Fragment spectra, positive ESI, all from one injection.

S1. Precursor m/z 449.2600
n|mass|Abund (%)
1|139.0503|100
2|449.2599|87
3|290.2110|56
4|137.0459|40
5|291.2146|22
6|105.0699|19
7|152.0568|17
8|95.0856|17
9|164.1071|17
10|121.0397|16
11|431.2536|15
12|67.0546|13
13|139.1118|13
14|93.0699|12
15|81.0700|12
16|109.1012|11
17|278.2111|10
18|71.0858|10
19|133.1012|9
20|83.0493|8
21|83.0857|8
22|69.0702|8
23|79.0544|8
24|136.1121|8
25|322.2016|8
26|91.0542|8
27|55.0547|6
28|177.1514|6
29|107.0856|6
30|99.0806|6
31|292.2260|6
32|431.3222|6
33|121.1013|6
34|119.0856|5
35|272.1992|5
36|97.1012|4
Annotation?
Fragments with one fitting formula: 139.0503 C6H7N2O2+, 136.1121 C9H14N+, 133.1012 C10H13+, 119.0856 C9H11+, 109.1012 C8H13+, 107.0856 C8H11+, 105.0699 C8H9+, 99.0806 C6H11O+, 95.0856 C7H11+, 93.0699 C7H9+, 91.0542 C7H7+, 83.0857 C6H11+, 83.0493 C5H7O+, 81.0700 C6H9+, 79.0544 C6H7+, 71.0858 C5H11+, 69.0702 C5H9+, 67.0546 C5H7+, 55.0547 C4H7+. No formula scored well. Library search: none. tR 197 s.

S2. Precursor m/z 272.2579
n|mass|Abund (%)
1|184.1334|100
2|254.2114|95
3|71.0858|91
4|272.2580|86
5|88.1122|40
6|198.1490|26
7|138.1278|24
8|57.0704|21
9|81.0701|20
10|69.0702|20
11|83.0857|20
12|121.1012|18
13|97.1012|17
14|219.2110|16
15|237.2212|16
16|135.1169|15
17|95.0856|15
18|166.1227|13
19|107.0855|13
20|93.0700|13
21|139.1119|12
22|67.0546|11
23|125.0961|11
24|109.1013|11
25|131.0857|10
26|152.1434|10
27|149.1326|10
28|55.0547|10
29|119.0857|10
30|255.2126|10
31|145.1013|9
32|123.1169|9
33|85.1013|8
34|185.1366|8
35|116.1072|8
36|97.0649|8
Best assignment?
Ion formula probably C16H34NO2+. tR 198 s.
Annotated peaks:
55.0547 = C4H7+
57.0704 = C4H9+
67.0546 = C5H7+
69.0702 = C5H9+
71.0858 = C5H11+
81.0701 = C6H9+
83.0857 = C6H11+
85.1013 = C6H13+
88.1122 = C5H14N+
93.0700 = C7H9+
95.0856 = C7H11+
97.0649 = C6H9O+
97.1012 = C7H13+
107.0855 = C8H11+
109.1013 = C8H13+
116.1072 = C6H14NO+
119.0857 = C9H11+
123.1169 = C9H15+
125.0961 = C8H13O+
135.1169 = C10H15+
138.1278 = C9H16N+
139.1119 = C9H15O+
149.1326 = C11H17+
219.2110 = C16H27+
237.2212 = C16H29O+
272.2580 = C16H34NO2+ (precursor)

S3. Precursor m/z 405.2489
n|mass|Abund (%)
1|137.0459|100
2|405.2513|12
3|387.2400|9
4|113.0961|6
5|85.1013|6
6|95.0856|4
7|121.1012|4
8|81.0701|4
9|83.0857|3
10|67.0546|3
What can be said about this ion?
C21H33N4O4+; most likely C21H32N4O4 as [M+H]+. No structure assigned. tR 198 s.
Chance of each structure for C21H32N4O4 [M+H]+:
0.07 O=C(O)CCCCCCCCCCCCCCC(=O)n1cnc2c(=O)[nH]cnc21 (in silico)
0.03 CCCCCCC(C(=O)CCCCCCCC(=O)O)n1cnc2c(=O)[nH]cnc21 (in silico)
0.90 not listed
Annotated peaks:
85.1013 = C6H13+
95.0856 = C7H11+
113.0961 = C7H13O+
137.0459 = C5H5N4O+
387.2400 = C21H31N4O3+
405.2513 = C21H33N4O4+ (precursor)

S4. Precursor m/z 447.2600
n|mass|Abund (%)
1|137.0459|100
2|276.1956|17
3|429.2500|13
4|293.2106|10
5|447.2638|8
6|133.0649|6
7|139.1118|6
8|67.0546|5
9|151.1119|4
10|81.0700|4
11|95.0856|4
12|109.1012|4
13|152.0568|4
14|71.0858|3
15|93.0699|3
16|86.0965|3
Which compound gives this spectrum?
Ion formula probably C22H39O9+. This scan alone may not settle the call. tR 200 s.

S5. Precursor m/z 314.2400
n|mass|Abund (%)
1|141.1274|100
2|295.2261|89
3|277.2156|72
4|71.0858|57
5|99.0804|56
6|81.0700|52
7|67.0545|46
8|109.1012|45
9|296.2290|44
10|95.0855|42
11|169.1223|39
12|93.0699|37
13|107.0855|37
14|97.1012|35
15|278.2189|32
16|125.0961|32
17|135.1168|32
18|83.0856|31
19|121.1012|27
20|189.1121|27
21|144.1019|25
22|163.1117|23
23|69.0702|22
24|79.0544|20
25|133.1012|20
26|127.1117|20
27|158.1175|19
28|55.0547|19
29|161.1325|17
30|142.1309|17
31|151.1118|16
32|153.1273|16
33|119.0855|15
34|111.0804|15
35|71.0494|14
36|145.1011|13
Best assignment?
Ion formula probably C18H33O4+. What was isolated is the M+1 isotope of that ion. tR 201 s.

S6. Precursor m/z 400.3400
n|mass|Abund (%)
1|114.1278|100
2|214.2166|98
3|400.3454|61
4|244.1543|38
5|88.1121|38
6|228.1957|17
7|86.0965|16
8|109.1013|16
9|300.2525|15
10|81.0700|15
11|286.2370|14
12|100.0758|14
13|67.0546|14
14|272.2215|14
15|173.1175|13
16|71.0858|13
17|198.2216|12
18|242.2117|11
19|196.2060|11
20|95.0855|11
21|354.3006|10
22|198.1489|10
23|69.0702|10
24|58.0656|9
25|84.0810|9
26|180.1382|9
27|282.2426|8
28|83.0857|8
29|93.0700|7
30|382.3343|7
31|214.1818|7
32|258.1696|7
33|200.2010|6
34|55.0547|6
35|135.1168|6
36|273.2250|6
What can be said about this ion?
Tentative formulas, best first: C23H46NO4+ (score 0.59, explains 100%). Under C23H46NO4+: fragment formulas: 354.3006 C21H40NO3+, 300.2525 C17H34NO3+, 286.2370 C16H32NO3+, 282.2426 C17H32NO2+, 272.2215 C15H30NO3+, 258.1696 C13H24NO4+, 244.1543 C12H22NO4+, 242.2117 C14H28NO2+, 228.1957 C13H26NO2+, 214.2166 C13H28NO+, 200.2010 C12H26NO+, 198.2216 C13H28N+, 198.1489 C11H20NO2+, 196.2060 C13H26N+, 180.1382 C11H18NO+, 173.1175 C9H17O3+, 135.1168 C10H15+, 114.1278 C7H16N+, 109.1013 C8H13+, 100.0758 C5H10NO+, 95.0855 C7H11+, 93.0700 C7H9+, 88.1121 C5H14N+, 86.0965 C5H12N+, 84.0810 C5H10N+, 83.0857 C6H11+, 81.0700 C6H9+, 71.0858 C5H11+, 69.0702 C5H9+, 67.0546 C5H7+, 58.0656 C3H8N+, 55.0547 C4H7+. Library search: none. tR 201 s.

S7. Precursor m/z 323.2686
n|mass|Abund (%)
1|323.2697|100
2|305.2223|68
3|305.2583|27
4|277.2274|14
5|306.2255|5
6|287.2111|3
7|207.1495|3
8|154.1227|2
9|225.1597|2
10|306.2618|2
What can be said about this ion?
Ion formula probably C19H35N2O2+. This scan alone may not settle the call. tR 202 s.

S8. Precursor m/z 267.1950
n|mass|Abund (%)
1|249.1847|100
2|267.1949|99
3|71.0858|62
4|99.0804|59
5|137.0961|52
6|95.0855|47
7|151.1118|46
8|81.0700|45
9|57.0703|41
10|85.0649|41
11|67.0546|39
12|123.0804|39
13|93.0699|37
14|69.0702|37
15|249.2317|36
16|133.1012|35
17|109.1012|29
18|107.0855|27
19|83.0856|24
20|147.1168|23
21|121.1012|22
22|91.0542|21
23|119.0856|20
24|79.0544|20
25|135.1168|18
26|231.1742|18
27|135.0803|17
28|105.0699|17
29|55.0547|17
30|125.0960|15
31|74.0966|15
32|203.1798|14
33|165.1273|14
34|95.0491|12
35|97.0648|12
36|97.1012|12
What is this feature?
C16H27O3+; most likely C16H26O3 as [M+H]+. No structure assigned. tR 202 s.
Annotated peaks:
55.0547 = C4H7+
57.0703 = C4H9+
67.0546 = C5H7+
69.0702 = C5H9+
71.0858 = C5H11+
79.0544 = C6H7+
81.0700 = C6H9+
83.0856 = C6H11+
85.0649 = C5H9O+
91.0542 = C7H7+
93.0699 = C7H9+
95.0491 = C6H7O+
95.0855 = C7H11+
97.0648 = C6H9O+
97.1012 = C7H13+
99.0804 = C6H11O+
105.0699 = C8H9+
107.0855 = C8H11+
109.1012 = C8H13+
119.0856 = C9H11+
123.0804 = C8H11O+
125.0960 = C8H13O+
133.1012 = C10H13+
135.0803 = C9H11O+
135.1168 = C10H15+
137.0961 = C9H13O+
147.1168 = C11H15+
151.1118 = C10H15O+
165.1273 = C11H17O+
203.1798 = C15H23+
231.1742 = C16H23O+
249.1847 = C16H25O2+
267.1949 = C16H27O3+ (precursor)

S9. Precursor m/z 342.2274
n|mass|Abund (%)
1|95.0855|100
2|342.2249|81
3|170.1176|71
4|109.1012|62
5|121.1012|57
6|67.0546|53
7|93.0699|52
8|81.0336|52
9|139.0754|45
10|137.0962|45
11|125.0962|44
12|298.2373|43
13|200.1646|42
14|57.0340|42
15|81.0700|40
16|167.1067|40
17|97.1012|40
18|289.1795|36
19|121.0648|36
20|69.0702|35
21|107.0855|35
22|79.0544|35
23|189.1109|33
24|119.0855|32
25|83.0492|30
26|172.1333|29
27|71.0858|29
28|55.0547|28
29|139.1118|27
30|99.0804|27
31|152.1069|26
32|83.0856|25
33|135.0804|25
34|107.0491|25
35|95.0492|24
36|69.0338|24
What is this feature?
Precursor loses CO2 to 298.2373. Tentative formulas, best first: C18H32NO5+ (score 0.84, explains 100%). Under C18H32NO5+: peaks explained: 298.2373 C17H32NO3+, 289.1795 C18H25O3+, 200.1646 C11H22NO2+, 172.1333 C9H18NO2+, 170.1176 C9H16NO2+, 167.1067 C10H15O2+, 152.1069 C9H14NO+, 139.1118 C9H15O+, 139.0754 C8H11O2+, 137.0962 C9H13O+, 135.0804 C9H11O+, 125.0962 C8H13O+, 121.0648 C8H9O+, 119.0855 C9H11+, 109.1012 C8H13+, 107.0855 C8H11+, 107.0491 C7H7O+, 99.0804 C6H11O+, 97.1012 C7H13+, 95.0855 C7H11+, 95.0492 C6H7O+, 93.0699 C7H9+, 83.0856 C6H11+, 83.0492 C5H7O+, 81.0700 C6H9+, 81.0336 C5H5O+, 79.0544 C6H7+, 71.0858 C5H11+, 69.0702 C5H9+, 69.0338 C4H5O+, 67.0546 C5H7+, 57.0340 C3H5O+, 55.0547 C4H7+. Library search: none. tR 203 s.

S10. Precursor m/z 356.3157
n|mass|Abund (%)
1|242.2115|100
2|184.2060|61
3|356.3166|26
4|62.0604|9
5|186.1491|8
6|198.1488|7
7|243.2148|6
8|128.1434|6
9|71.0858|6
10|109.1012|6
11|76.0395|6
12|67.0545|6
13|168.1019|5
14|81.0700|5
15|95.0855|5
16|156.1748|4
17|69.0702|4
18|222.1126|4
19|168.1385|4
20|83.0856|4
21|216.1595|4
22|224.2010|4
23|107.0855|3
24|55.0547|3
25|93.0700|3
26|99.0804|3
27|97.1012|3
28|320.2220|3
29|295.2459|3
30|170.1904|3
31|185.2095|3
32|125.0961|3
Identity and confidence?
C21H42NO3+; most likely C21H41NO3 as [M+H]+. No structure assigned. tR 203 s.
Annotated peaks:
62.0604 = C2H8NO+
67.0545 = C5H7+
69.0702 = C5H9+
71.0858 = C5H11+
76.0395 = C2H6NO2+
81.0700 = C6H9+
83.0856 = C6H11+
95.0855 = C7H11+
109.1012 = C8H13+
128.1434 = C8H18N+
156.1748 = C10H22N+
168.1019 = C9H14NO2+
168.1385 = C10H18NO+
184.2060 = C12H26N+
186.1491 = C10H20NO2+
198.1488 = C11H20NO2+
216.1595 = C11H22NO3+
242.2115 = C14H28NO2+
356.3166 = C21H42NO3+ (precursor)

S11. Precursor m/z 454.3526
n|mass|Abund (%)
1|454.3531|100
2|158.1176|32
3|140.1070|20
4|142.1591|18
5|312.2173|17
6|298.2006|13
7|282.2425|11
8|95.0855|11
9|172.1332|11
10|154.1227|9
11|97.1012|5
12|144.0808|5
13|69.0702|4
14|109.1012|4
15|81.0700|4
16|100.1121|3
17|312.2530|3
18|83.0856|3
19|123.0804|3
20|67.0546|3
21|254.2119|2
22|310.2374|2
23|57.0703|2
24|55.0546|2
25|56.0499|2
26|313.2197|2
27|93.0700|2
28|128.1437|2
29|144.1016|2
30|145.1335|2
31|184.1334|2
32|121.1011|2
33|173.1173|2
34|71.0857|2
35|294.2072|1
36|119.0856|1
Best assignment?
Ion formula probably C26H48NO5+. This scan alone may not settle the call. tR 203 s.
Annotated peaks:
55.0546 = C4H7+
56.0499 = C3H6N+
57.0703 = C4H9+
67.0546 = C5H7+
69.0702 = C5H9+
71.0857 = C5H11+
81.0700 = C6H9+
83.0856 = C6H11+
93.0700 = C7H9+
95.0855 = C7H11+
97.1012 = C7H13+
100.1121 = C6H14N+
109.1012 = C8H13+
119.0856 = C9H11+
123.0804 = C8H11O+
128.1437 = C8H18N+
140.1070 = C8H14NO+
142.1591 = C9H20N+
144.0808 = C10H10N+
144.1016 = C7H14NO2+
154.1227 = C9H16NO+
158.1176 = C8H16NO2+
172.1332 = C9H18NO2+
173.1173 = C9H17O3+
184.1334 = C10H18NO2+
254.2119 = C15H28NO2+
282.2425 = C17H32NO2+
294.2072 = C17H28NO3+
298.2006 = C16H28NO4+
310.2374 = C18H32NO3+
312.2173 = C17H30NO4+
312.2530 = C18H34NO3+
454.3531 = C26H48NO5+ (precursor)

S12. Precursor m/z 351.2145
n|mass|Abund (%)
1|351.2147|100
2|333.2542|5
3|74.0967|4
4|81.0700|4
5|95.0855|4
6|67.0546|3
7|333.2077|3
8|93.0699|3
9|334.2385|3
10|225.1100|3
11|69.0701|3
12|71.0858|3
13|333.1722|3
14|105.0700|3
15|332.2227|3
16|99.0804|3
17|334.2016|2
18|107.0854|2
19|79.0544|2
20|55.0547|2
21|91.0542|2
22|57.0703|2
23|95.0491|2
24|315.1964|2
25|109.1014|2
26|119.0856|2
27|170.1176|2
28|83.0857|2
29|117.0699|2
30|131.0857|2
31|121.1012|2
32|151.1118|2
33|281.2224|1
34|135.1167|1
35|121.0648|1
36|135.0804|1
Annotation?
Ion formula probably C20H31O5+. tR 203 s.
Annotated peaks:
55.0547 = C4H7+
57.0703 = C4H9+
67.0546 = C5H7+
69.0701 = C5H9+
71.0858 = C5H11+
79.0544 = C6H7+
81.0700 = C6H9+
83.0857 = C6H11+
91.0542 = C7H7+
93.0699 = C7H9+
95.0491 = C6H7O+
95.0855 = C7H11+
99.0804 = C6H11O+
105.0700 = C8H9+
107.0854 = C8H11+
109.1014 = C8H13+
117.0699 = C9H9+
119.0856 = C9H11+
121.0648 = C8H9O+
131.0857 = C10H11+
135.0804 = C9H11O+
135.1167 = C10H15+
151.1118 = C10H15O+
315.1964 = C20H27O3+
333.2077 = C20H29O4+
351.2147 = C20H31O5+ (precursor)

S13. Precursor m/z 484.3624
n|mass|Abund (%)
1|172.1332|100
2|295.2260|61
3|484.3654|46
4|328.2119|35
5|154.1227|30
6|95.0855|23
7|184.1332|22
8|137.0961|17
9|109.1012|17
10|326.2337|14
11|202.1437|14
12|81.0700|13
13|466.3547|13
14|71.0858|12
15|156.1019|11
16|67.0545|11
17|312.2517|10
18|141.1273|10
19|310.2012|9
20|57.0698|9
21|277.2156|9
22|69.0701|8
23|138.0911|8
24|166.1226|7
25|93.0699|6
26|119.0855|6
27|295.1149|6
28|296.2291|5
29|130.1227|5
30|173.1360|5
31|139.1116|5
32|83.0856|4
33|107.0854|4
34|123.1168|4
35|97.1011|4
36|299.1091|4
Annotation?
Ion formula probably C27H50NO6+. This scan alone may not settle the call. tR 205 s.
Annotated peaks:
57.0698 = C4H9+
67.0545 = C5H7+
69.0701 = C5H9+
71.0858 = C5H11+
81.0700 = C6H9+
83.0856 = C6H11+
93.0699 = C7H9+
95.0855 = C7H11+
107.0854 = C8H11+
109.1012 = C8H13+
119.0855 = C9H11+
123.1168 = C9H15+
137.0961 = C9H13O+
139.1116 = C9H15O+
141.1273 = C9H17O+
154.1227 = C9H16NO+
156.1019 = C8H14NO2+
166.1226 = C10H16NO+
172.1332 = C9H18NO2+
184.1332 = C10H18NO2+
202.1437 = C10H20NO3+
277.2156 = C18H29O2+
295.2260 = C18H31O3+
310.2012 = C17H28NO4+
312.2517 = C18H34NO3+
326.2337 = C18H32NO4+
328.2119 = C17H30NO5+
466.3547 = C27H48NO5+
484.3654 = C27H50NO6+ (precursor)

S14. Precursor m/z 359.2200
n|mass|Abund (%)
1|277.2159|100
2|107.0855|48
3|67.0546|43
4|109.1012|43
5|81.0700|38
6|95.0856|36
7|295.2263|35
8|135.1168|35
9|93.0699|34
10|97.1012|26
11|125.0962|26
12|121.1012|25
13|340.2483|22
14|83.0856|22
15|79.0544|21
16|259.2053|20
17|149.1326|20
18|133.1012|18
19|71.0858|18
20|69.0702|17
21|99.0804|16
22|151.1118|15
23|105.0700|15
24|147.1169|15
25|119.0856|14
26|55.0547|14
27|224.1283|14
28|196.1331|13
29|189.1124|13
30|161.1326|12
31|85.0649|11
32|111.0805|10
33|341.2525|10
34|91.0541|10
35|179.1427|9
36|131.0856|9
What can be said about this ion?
Ion formula probably C22H31O4+. This scan alone may not settle the call. tR 205 s.
Chance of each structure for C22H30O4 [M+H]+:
0.12 Canrenoic acid, CC12CCC(=O)C=C1C=CC1C2CCC2(C)C1CCC2(O)CCC(=O)O
0.88 not listed
Annotated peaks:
55.0547 = C4H7+
67.0546 = C5H7+
69.0702 = C5H9+
71.0858 = C5H11+
79.0544 = C6H7+
81.0700 = C6H9+
83.0856 = C6H11+
85.0649 = C5H9O+
91.0541 = C7H7+
93.0699 = C7H9+
95.0856 = C7H11+
97.1012 = C7H13+
99.0804 = C6H11O+
105.0700 = C8H9+
107.0855 = C8H11+
109.1012 = C8H13+
111.0805 = C7H11O+
119.0856 = C9H11+
125.0962 = C8H13O+
131.0856 = C10H11+
133.1012 = C10H13+
135.1168 = C10H15+
147.1169 = C11H15+
149.1326 = C11H17+
151.1118 = C10H15O+
161.1326 = C12H17+
179.1427 = C12H19O+
189.1124 = C9H17O4+
259.2053 = C18H27O+
277.2159 = C18H29O2+

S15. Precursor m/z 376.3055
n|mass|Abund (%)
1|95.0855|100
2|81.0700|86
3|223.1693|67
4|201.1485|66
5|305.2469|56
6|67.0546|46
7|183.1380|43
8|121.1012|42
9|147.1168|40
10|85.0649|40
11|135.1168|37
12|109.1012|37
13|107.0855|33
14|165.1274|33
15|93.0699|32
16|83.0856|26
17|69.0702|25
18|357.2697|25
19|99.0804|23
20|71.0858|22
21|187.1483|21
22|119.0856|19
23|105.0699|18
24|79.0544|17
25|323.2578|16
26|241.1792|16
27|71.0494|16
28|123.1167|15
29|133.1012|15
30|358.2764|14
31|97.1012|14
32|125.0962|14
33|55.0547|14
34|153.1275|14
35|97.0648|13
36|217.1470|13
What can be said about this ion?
C20H42NO5+; most likely C20H38O5 as [M+NH4]+. No structure assigned. tR 207 s.
Annotated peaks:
55.0547 = C4H7+
67.0546 = C5H7+
69.0702 = C5H9+
71.0494 = C4H7O+
71.0858 = C5H11+
79.0544 = C6H7+
81.0700 = C6H9+
83.0856 = C6H11+
85.0649 = C5H9O+
93.0699 = C7H9+
95.0855 = C7H11+
97.0648 = C6H9O+
97.1012 = C7H13+
99.0804 = C6H11O+
105.0699 = C8H9+
107.0855 = C8H11+
109.1012 = C8H13+
119.0856 = C9H11+
123.1167 = C9H15+
125.0962 = C8H13O+
133.1012 = C10H13+
135.1168 = C10H15+
147.1168 = C11H15+
153.1275 = C10H17O+
165.1274 = C11H17O+
183.1380 = C11H19O2+
187.1483 = C14H19+
201.1485 = C11H21O3+
305.2469 = C20H33O2+
323.2578 = C20H35O3+

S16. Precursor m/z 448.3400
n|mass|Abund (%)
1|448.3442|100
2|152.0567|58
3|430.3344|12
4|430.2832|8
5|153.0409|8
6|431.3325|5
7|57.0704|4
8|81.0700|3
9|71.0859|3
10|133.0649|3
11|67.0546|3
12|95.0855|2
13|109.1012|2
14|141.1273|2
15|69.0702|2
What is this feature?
Fragments with one fitting formula: 81.0700 C6H9+, 71.0859 C5H11+, 57.0704 C4H9+. No formula scored well. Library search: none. tR 208 s.

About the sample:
Source given for the study: environmental samples
Acquired on: Q Exactive
Preparation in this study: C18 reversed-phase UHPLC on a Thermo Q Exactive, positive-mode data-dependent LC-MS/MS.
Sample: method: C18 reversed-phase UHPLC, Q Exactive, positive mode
Study: EMP 500 Metabolomics
